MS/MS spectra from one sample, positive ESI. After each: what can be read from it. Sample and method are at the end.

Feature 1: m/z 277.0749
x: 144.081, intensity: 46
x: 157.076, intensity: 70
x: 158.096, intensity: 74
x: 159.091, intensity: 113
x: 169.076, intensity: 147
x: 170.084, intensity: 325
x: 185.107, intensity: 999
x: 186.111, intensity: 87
Probably not a sample metabolite as such: calcium adduct ion, CaC14H13N4+. It comes off at 39.1 min.

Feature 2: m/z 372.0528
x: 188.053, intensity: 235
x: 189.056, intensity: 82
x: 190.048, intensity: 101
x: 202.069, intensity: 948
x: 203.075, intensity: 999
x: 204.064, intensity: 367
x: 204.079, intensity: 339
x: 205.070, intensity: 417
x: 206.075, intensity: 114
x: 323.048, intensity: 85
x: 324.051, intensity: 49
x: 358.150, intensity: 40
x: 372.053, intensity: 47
Candidate ion formulas, none certain: C18H14NO6S+ 0.34. It comes off at 40.8 min.

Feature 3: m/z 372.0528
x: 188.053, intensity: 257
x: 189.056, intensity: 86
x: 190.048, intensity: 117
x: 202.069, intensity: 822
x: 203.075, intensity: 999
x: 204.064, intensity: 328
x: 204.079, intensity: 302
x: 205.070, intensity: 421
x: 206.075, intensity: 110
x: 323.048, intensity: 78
Candidate ion formulas, none certain: C18H14NO6S+ 0.35. It comes off at 40.4 min.

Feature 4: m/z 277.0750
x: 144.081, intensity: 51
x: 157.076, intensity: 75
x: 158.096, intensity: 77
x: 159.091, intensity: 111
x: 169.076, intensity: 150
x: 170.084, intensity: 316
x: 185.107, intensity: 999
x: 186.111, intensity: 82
Probably not a sample metabolite as such: calcium adduct ion, CaC14H13N4+. It comes off at 43.6 min.

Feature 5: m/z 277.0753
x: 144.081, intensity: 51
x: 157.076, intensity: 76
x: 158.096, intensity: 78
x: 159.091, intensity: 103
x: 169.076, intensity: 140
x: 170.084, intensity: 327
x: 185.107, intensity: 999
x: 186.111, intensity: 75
Probably not a sample metabolite as such: calcium adduct ion, CaC14H13N4+. It comes off at 42.3 min.

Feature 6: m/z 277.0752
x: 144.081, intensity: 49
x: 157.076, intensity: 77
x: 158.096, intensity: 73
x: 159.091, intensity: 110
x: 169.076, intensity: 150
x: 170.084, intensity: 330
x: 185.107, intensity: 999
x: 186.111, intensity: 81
Probably not a sample metabolite as such: calcium adduct ion, CaC14H13N4+. It comes off at 41.7 min.

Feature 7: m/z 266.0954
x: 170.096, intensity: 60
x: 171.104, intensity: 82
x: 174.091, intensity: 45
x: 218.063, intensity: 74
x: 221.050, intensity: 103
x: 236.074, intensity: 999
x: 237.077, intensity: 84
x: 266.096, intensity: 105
Likely metal adduct ion. It comes off at 41.2 min.

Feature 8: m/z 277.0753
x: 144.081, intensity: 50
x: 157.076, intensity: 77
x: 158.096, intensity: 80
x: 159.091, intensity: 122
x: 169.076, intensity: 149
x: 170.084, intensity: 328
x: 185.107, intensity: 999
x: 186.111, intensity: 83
Probably not a sample metabolite as such: calcium adduct ion, CaC14H13N4+. It comes off at 39.9 min.

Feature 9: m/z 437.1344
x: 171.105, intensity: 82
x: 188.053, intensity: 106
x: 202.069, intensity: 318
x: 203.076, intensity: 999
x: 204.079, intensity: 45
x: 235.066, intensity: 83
Ion C24H25N2O2S2+, likely [M+H]+ of C24H24N2O2S2; structure open. It comes off at 41.3 min.
Peak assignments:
m/z 202.069 C12H12NS+
m/z 188.053 C11H10NS+
Candidates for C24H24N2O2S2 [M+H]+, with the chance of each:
CN(C)c1cccc2c(SS(=O)(=O)c3cccc4c(N(C)C)cccc34)cccc12 (in silico): 0.15
other: 0.85

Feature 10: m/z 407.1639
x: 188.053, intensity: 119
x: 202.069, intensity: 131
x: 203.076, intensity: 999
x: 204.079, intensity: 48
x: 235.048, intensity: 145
Candidate ion formulas, none certain: C20H27N2O5S+ 0.13. It comes off at 43.6 min.

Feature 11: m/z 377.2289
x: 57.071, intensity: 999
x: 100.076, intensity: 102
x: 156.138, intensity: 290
Low-mass fragments fit 57.071 C4H9+. Candidate ion formulas, none certain: C17H33N2O7+ 0.11. It comes off at 39.9 min.

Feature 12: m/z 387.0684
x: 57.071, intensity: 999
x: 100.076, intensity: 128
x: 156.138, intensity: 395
Low-mass fragments fit 57.071 C4H9+. Candidate ion formulas, none certain: C17H21Cl2N2O2S+ 0.12. It comes off at 39.8 min.

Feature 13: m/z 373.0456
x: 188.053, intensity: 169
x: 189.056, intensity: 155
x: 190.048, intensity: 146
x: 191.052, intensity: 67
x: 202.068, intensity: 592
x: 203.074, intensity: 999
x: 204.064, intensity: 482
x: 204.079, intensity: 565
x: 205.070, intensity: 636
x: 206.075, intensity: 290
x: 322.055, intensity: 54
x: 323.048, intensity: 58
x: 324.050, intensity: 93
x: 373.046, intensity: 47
Candidate ion formulas, none certain: C12H13N4O8S+ 0.15. It comes off at 40.3 min.

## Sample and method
Source given for the study: environmental samples
Method: carbonyl derivatization
Data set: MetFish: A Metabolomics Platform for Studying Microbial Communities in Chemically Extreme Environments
